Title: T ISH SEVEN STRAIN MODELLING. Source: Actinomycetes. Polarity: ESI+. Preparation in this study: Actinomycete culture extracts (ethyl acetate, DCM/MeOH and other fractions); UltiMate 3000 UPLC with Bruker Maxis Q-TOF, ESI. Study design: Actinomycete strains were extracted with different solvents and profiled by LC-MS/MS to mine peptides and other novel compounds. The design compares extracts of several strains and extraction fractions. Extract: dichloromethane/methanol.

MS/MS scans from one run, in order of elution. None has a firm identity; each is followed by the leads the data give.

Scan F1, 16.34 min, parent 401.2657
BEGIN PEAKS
367.259 = 13%
259.165 = 25% <C12H23N2O4+>
243.170 = 100% <C12H23N2O3+>
241.155 = 44% <C12H21N2O3+>
225.160 = 51% <C12H21N2O2+>
198.136 = 14%
197.128 = 7% <C10H17N2O2+>
184.134 = 15% <C10H18NO2+>
183.149 = 39% <C10H19N2O+>
182.118 = 6%
181.134 = 5%
169.097 = 5% <C8H13N2O2+>
166.123 = 19% <C10H16NO+>
156.102 = 5% <C8H14NO2+>
155.118 = 8% <C8H15N2O+>
140.107 = 11%
139.099 = 22%
138.091 = 10% <C8H12NO+>
125.096 = 6% <C8H13O+>
124.112 = 8% <C8H14N+>
END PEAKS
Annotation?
Likely formula C20H36N2O6 ([M+H]+, ion C20H37N2O6+). Estimated probability 0.76.

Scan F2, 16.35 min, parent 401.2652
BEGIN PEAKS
383.254 = 6% <C20H35N2O5+>
367.260 = 14%
311.197 = 5% <C16H27N2O4+>
259.165 = 27% <C12H23N2O4+>
243.171 = 100% <C12H23N2O3+>
241.155 = 42% <C12H21N2O3+>
225.160 = 51% <C12H21N2O2+>
198.136 = 18%
197.129 = 8% <C10H17N2O2+>
184.133 = 18% <C10H18NO2+>
183.149 = 38% <C10H19N2O+>
182.117 = 5%
181.133 = 5%
169.097 = 7% <C8H13N2O2+>
166.123 = 21% <C10H16NO+>
156.102 = 5% <C8H14NO2+>
155.118 = 11% <C8H15N2O+>
140.107 = 12%
139.099 = 20%
138.091 = 13% <C8H12NO+>
125.096 = 7% <C8H13O+>
124.112 = 10% <C8H14N+>
END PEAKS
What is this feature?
Likely formula C20H36N2O6 ([M+H]+, ion C20H37N2O6+). Estimated probability 0.76.

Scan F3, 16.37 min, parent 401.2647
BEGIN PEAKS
367.259 = 14%
283.205 = 4%
259.166 = 27% <C12H23N2O4+>
243.171 = 100% <C12H23N2O3+>
241.155 = 44% <C12H21N2O3+>
225.160 = 52% <C12H21N2O2+>
198.136 = 16%
197.129 = 6% <C10H17N2O2+>
184.134 = 17% <C10H18NO2+>
183.150 = 43% <C10H19N2O+>
182.118 = 5%
181.134 = 5%
169.098 = 6% <C8H13N2O2+>
166.123 = 19% <C10H16NO+>
156.102 = 6% <C8H14NO2+>
155.118 = 8% <C8H15N2O+>
140.107 = 12%
139.099 = 21%
138.092 = 16% <C8H12NO+>
125.096 = 7% <C8H13O+>
124.112 = 10% <C8H14N+>
END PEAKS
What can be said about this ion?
Likely formula C20H36N2O6 ([M+H]+, ion C20H37N2O6+). Estimated probability 0.76.

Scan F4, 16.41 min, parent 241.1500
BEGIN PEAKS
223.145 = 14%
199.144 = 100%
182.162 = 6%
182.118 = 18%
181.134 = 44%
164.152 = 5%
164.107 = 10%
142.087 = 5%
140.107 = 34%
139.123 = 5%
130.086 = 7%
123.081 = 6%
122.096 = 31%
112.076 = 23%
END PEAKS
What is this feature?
No annotation.

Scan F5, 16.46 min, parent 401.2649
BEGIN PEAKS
367.259 = 11%
259.166 = 28% <C12H23N2O4+>
243.171 = 100% <C12H23N2O3+>
241.155 = 47% <C12H21N2O3+>
225.160 = 54% <C12H21N2O2+>
198.137 = 17%
197.129 = 9% <C10H17N2O2+>
184.134 = 15% <C10H18NO2+>
183.150 = 41% <C10H19N2O+>
182.118 = 5%
181.133 = 6%
169.098 = 8% <C8H13N2O2+>
166.123 = 18% <C10H16NO+>
156.102 = 6% <C8H14NO2+>
155.118 = 9% <C8H15N2O+>
140.108 = 11%
139.100 = 16%
138.092 = 12% <C8H12NO+>
125.097 = 6% <C8H13O+>
124.112 = 10% <C8H14N+>
END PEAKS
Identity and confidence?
Likely formula C20H36N2O6 ([M+H]+, ion C20H37N2O6+). Estimated probability 0.76.

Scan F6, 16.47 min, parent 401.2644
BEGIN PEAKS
367.257 = 14%
259.165 = 29% <C12H23N2O4+>
243.170 = 100% <C12H23N2O3+>
241.154 = 44% <C12H21N2O3+>
225.159 = 58% <C12H21N2O2+>
198.136 = 16%
197.128 = 7% <C10H17N2O2+>
184.133 = 17% <C10H18NO2+>
183.149 = 38% <C10H19N2O+>
182.117 = 7%
181.133 = 7%
169.096 = 7% <C8H13N2O2+>
166.123 = 19% <C10H16NO+>
156.102 = 5% <C8H14NO2+>
155.118 = 10% <C8H15N2O+>
140.107 = 10%
139.099 = 20%
138.091 = 13% <C8H12NO+>
125.096 = 7% <C8H13O+>
124.112 = 9% <C8H14N+>
END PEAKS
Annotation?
Likely formula C20H36N2O6 ([M+H]+, ion C20H37N2O6+). Estimated probability 0.76.

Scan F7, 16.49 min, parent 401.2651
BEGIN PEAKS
367.259 = 12%
283.201 = 5% <C15H27N2O3+>
259.165 = 31% <C12H23N2O4+>
243.170 = 100% <C12H23N2O3+>
241.155 = 41% <C12H21N2O3+>
225.160 = 54% <C12H21N2O2+>
198.136 = 17%
197.129 = 9% <C10H17N2O2+>
184.133 = 16% <C10H18NO2+>
183.149 = 41% <C10H19N2O+>
182.117 = 7%
181.134 = 7%
169.097 = 6% <C8H13N2O2+>
166.123 = 21% <C10H16NO+>
156.102 = 5% <C8H14NO2+>
155.118 = 10% <C8H15N2O+>
140.107 = 12%
139.099 = 19%
138.091 = 17% <C8H12NO+>
125.095 = 6% <C8H13O+>
124.112 = 11% <C8H14N+>
END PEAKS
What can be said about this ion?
Likely formula C20H36N2O6 ([M+H]+, ion C20H37N2O6+). Estimated probability 0.76.

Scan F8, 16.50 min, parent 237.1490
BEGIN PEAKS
220.170 = 4%
219.187 = 6%
219.138 = 54% <C14H19O2+>
201.128 = 6% <C14H17O+>
193.159 = 17% <C13H21O+>
191.143 = 100% <C13H19O+>
181.122 = 20%
180.138 = 45%
178.159 = 81%
177.091 = 4% <C11H13O2+>
173.133 = 8% <C13H17+>
167.107 = 29% <C10H15O2+>
167.070 = 39% <C9H11O3+>
163.148 = 36% <C12H19+>
163.112 = 8% <C11H15O+>
161.133 = 48% <C12H17+>
155.070 = 19% <C8H11O3+>
153.055 = 31% <C8H9O3+>
149.096 = 9% <C10H13O+>
141.055 = 23% <C7H9O3+>
140.107 = 18%
139.112 = 6%
138.128 = 9%
135.117 = 10% <C10H15+>
125.096 = 6% <C8H13O+>
121.101 = 10% <C9H13+>
119.085 = 13% <C9H11+>
END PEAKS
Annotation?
Likely formula C14H20O3 ([M+H]+, ion C14H21O3+). Estimated probability 0.84.

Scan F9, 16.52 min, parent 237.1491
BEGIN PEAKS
220.169 = 5%
219.185 = 7%
219.137 = 51% <C14H19O2+>
201.127 = 5% <C14H17O+>
193.158 = 17% <C13H21O+>
191.143 = 100% <C13H19O+>
181.122 = 18%
180.138 = 51%
178.159 = 99%
173.132 = 9% <C13H17+>
167.106 = 37% <C10H15O2+>
167.070 = 43% <C9H11O3+>
163.148 = 33% <C12H19+>
163.112 = 8% <C11H15O+>
161.132 = 49% <C12H17+>
155.070 = 24% <C8H11O3+>
153.054 = 26% <C8H9O3+>
149.096 = 10% <C10H13O+>
141.054 = 18% <C7H9O3+>
140.107 = 20%
139.111 = 6%
138.127 = 11%
135.117 = 9% <C10H15+>
125.096 = 6% <C8H13O+>
121.101 = 11% <C9H13+>
119.085 = 14% <C9H11+>
END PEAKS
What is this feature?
Likely formula C14H20O3 ([M+H]+, ion C14H21O3+). Estimated probability 0.87.
Ranked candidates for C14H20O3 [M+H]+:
1,2,6-trimethyl-4-oxatricyclo[5.5.0.02,6]dodecane-3,5-dione, CC12CCCCCC1C1(C)C(=O)OC(=O)C21C 0.04
CC1(C)CCC2=C(CC(C)(C)C1)C(=O)OC2=O 0.04
foedanolide, CCCCC1C(=O)C(C)=C(C)C12CCC(=O)O2 0.04
something else 0.88

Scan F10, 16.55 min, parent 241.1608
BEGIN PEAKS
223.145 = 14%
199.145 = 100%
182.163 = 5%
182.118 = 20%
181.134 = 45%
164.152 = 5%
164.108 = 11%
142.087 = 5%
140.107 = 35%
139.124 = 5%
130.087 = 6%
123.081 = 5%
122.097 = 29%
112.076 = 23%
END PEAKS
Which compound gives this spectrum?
No confident match or formula.

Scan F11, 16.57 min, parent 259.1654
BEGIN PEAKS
241.200 = 6%
241.155 = 100% <C12H21N2O3+>
235.951 = 14%
225.160 = 10%
217.940 = 34%
200.128 = 5% <C10H18NO3+>
199.144 = 48%
182.118 = 22%
165.024 = 8%
140.107 = 20%
130.087 = 6%
END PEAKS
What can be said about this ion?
Likely formula C12H22N2O4 ([M+H]+, ion C12H23N2O4+). Estimated probability 0.83.

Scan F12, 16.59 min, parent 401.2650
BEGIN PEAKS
367.260 = 15%
341.245 = 5% <C18H33N2O4+>
311.199 = 4%
306.936 = 4%
259.166 = 32% <C12H23N2O4+>
243.171 = 100% <C12H23N2O3+>
241.155 = 50% <C12H21N2O3+>
225.160 = 64% <C12H21N2O2+>
198.137 = 18%
197.129 = 8% <C10H17N2O2+>
184.134 = 16% <C10H18NO2+>
183.149 = 42% <C10H19N2O+>
182.118 = 9%
181.134 = 10%
169.098 = 8% <C8H13N2O2+>
166.123 = 24% <C10H16NO+>
156.102 = 7% <C8H14NO2+>
155.118 = 14% <C8H15N2O+>
140.107 = 12%
139.099 = 23%
138.092 = 17% <C8H12NO+>
125.096 = 12% <C8H13O+>
124.112 = 13% <C8H14N+>
END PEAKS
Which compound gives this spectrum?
Likely formula C20H36N2O6 ([M+H]+, ion C20H37N2O6+). Estimated probability 0.76.

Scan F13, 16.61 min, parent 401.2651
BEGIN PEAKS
367.259 = 17%
341.243 = 7% <C18H33N2O4+>
259.165 = 34% <C12H23N2O4+>
243.171 = 100% <C12H23N2O3+>
241.155 = 53% <C12H21N2O3+>
225.160 = 62% <C12H21N2O2+>
198.136 = 18%
197.129 = 8% <C10H17N2O2+>
184.134 = 19% <C10H18NO2+>
183.149 = 41% <C10H19N2O+>
182.118 = 8%
169.098 = 9% <C8H13N2O2+>
166.123 = 21% <C10H16NO+>
156.102 = 9% <C8H14NO2+>
155.118 = 12% <C8H15N2O+>
140.107 = 14%
139.099 = 22%
138.092 = 17% <C8H12NO+>
125.096 = 6% <C8H13O+>
124.112 = 11% <C8H14N+>
END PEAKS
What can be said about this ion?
Likely formula C20H36N2O6 ([M+H]+, ion C20H37N2O6+). Estimated probability 0.76.

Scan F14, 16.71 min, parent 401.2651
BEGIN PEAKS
383.254 = 4% <C20H35N2O5+>
367.259 = 17%
341.245 = 5% <C18H33N2O4+>
283.202 = 5% <C15H27N2O3+>
269.184 = 6% <C14H25N2O3+>
259.165 = 32% <C12H23N2O4+>
243.170 = 100% <C12H23N2O3+>
241.154 = 58% <C12H21N2O3+>
225.159 = 55% <C12H21N2O2+>
198.136 = 18%
197.128 = 11% <C10H17N2O2+>
184.133 = 21% <C10H18NO2+>
183.149 = 41% <C10H19N2O+>
182.117 = 7%
181.133 = 8%
169.097 = 8% <C8H13N2O2+>
166.122 = 23% <C10H16NO+>
156.101 = 6% <C8H14NO2+>
155.117 = 11% <C8H15N2O+>
140.107 = 14%
139.099 = 21%
138.091 = 18% <C8H12NO+>
125.096 = 6% <C8H13O+>
124.112 = 14% <C8H14N+>
END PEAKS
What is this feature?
Likely formula C20H36N2O6 ([M+H]+, ion C20H37N2O6+). Estimated probability 0.76.

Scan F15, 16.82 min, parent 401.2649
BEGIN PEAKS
367.261 = 12%
341.244 = 5% <C18H33N2O4+>
311.198 = 4% <C16H27N2O4+>
259.165 = 32% <C12H23N2O4+>
243.171 = 100% <C12H23N2O3+>
241.155 = 45% <C12H21N2O3+>
225.160 = 60% <C12H21N2O2+>
198.136 = 15%
197.129 = 10% <C10H17N2O2+>
184.133 = 20% <C10H18NO2+>
183.149 = 38% <C10H19N2O+>
182.118 = 7%
181.134 = 4%
169.097 = 8% <C8H13N2O2+>
166.123 = 21% <C10H16NO+>
156.102 = 6% <C8H14NO2+>
155.118 = 11% <C8H15N2O+>
140.107 = 11%
139.099 = 18%
138.091 = 14% <C8H12NO+>
125.097 = 7% <C8H13O+>
124.112 = 11% <C8H14N+>
END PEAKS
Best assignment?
Likely formula C20H36N2O6 ([M+H]+, ion C20H37N2O6+). Estimated probability 0.76.

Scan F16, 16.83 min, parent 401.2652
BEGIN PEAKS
383.258 = 6%
383.152 = 5%
367.259 = 17%
341.246 = 4%
259.165 = 39% <C12H23N2O4+>
243.170 = 100% <C12H23N2O3+>
241.155 = 58% <C12H21N2O3+>
225.160 = 66% <C12H21N2O2+>
198.136 = 20%
197.129 = 10% <C10H17N2O2+>
184.133 = 18% <C10H18NO2+>
183.149 = 46% <C10H19N2O+>
182.118 = 10%
181.135 = 6%
169.097 = 10% <C8H13N2O2+>
166.122 = 23% <C10H16NO+>
156.103 = 5% <C8H14NO2+>
155.118 = 14% <C8H15N2O+>
140.107 = 16%
139.099 = 22%
138.091 = 17% <C8H12NO+>
125.096 = 8% <C8H13O+>
124.112 = 11% <C8H14N+>
END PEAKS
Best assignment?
Likely formula C20H36N2O6 ([M+H]+, ion C20H37N2O6+). Estimated probability 0.76.
